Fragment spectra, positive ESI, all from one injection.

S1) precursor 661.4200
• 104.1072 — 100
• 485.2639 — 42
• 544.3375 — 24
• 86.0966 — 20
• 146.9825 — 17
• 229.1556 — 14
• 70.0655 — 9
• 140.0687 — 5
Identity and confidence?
Low-mass fragments fit 104.1072 C5H14NO+, 86.0966 C5H12N+, 70.0655 C4H8N+. Often a marker: 104.1072 (choline), 86.0966 (leucine or isoleucine immonium); isomers are possible. No confident formula. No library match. RT 6.4 min.

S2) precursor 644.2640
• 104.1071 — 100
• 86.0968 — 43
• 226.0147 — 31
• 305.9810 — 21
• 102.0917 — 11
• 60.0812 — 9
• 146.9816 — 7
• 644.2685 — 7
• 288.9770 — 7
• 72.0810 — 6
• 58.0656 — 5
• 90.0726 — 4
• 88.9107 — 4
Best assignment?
Low-mass fragments fit 104.1071 C5H14NO+, 102.0917 C5H12NO+, 86.0968 C5H12N+, 72.0810 C4H10N+, 60.0812 C3H10N+, 58.0656 C3H8N+. Often a marker: 104.1071 (choline), 86.0968 (leucine or isoleucine immonium); isomers are possible. No confident formula. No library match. RT 6.4 min.

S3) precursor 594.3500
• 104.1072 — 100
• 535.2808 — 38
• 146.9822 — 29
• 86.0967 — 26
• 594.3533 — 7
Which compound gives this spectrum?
Tentatively the lipid LPC 22:4 (C30H54NO7P, [M+Na]+). Confidence 0.62. RT 6.4 min.
Peaks:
  m/z 86.0967 C5H12N+
  m/z 104.1072 C5H14NO+
  m/z 146.9822 C2H5NaO4P+
  m/z 535.2808 C27H45NaO7P+ loss of C3H9N
  m/z 594.3533 C30H54NNaO7P+ precursor

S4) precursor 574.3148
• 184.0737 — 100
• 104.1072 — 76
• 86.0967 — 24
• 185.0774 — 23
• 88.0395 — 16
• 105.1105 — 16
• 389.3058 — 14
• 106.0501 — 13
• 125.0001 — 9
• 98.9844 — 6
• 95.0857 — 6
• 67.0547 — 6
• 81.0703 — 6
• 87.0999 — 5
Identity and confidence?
Probably LPS 22:4, C28H48NO9P, as [M+H]+. Confidence 0.72. RT 6.4 min.
Peaks:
  m/z 67.0547 C5H7+
  m/z 81.0703 C6H9+
  m/z 86.0967 C5H12N+
  m/z 88.0395 C3H6NO2+
  m/z 95.0857 C7H11+
  m/z 98.9844 H4O4P+
  m/z 104.1072 C5H14NO+
  m/z 106.0501 C3H8NO3+
  m/z 125.0001 C2H6O4P+
  m/z 184.0737 C5H15NO4P+
  m/z 389.3058 C25H41O3+

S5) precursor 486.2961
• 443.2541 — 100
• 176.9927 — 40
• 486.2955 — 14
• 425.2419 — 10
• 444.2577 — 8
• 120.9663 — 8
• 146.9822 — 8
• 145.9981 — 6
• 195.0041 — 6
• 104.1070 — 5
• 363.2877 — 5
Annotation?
Probably LPE O-18:2, C23H46NO6P, as [M+Na]+. Confidence 0.90. RT 6.4 min.
Peaks:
  m/z 104.1070 C5H14NO+
  m/z 145.9981 C2H6NNaO3P+
  m/z 146.9822 C2H5NaO4P+
  m/z 176.9927 C3H7NaO5P+
  m/z 195.0041 C3H9NaO6P+
  m/z 363.2877 C21H40NaO3+
  m/z 425.2419 C21H39NaO5P+ loss of C2H7NO
  m/z 443.2541 C21H41NaO6P+ loss of C2H5N
  m/z 486.2955 C23H46NNaO6P+ precursor

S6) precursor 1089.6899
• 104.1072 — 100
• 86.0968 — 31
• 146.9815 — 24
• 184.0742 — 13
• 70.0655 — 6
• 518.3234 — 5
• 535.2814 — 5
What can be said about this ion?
Tentatively the lipid LPC 19:2 (C27H52NO7P, [2M+Na]+). Another ion of the same compound would help confirm this. Confidence 0.75. RT 6.5 min.
Peaks:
  m/z 70.0655 C4H8N+
  m/z 86.0968 C5H12N+
  m/z 104.1072 C5H14NO+
  m/z 146.9815 C2H5NaO4P+

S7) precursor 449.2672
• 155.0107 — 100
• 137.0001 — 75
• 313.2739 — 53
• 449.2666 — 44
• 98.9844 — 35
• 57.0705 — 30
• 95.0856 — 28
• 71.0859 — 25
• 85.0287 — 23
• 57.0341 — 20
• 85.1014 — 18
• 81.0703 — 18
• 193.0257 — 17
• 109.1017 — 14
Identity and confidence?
Ion formula probably C22H42O7P+. Another ion of the same compound would help confirm this. Confidence 0.79. RT 6.5 min.
Peaks:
  m/z 57.0341 C3H5O+
  m/z 57.0705 C4H9+
  m/z 71.0859 C5H11+
  m/z 81.0703 C6H9+
  m/z 85.0287 C4H5O2+
  m/z 85.1014 C6H13+
  m/z 95.0856 C7H11+
  m/z 98.9844 H4O4P+
  m/z 109.1017 C8H13+
  m/z 137.0001 C3H6O4P+
  m/z 155.0107 C3H8O5P+
  m/z 193.0257 C6H10O5P+
  m/z 313.2739 C19H37O3+
  m/z 449.2666 C22H42O7P+ precursor

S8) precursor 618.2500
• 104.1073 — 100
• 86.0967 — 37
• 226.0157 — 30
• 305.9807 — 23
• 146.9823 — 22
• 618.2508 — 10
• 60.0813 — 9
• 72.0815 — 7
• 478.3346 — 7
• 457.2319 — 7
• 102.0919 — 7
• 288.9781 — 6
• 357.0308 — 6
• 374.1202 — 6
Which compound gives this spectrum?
Low-mass fragments fit 104.1073 C5H14NO+, 102.0919 C5H12NO+, 86.0967 C5H12N+, 72.0815 C4H10N+, 60.0813 C3H10N+. Often a marker: 104.1073 (choline), 86.0967 (leucine or isoleucine immonium); isomers are possible. Tentative formulas, best first: C22H46NNaO15P+ (82% of fragment height). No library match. RT 6.5 min.

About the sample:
Source: Mus musculus
Acquired on: Q Exactive
This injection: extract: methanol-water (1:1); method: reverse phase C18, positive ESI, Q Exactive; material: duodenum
Project: ABX 3D Mouse Plates 1-16
Accession: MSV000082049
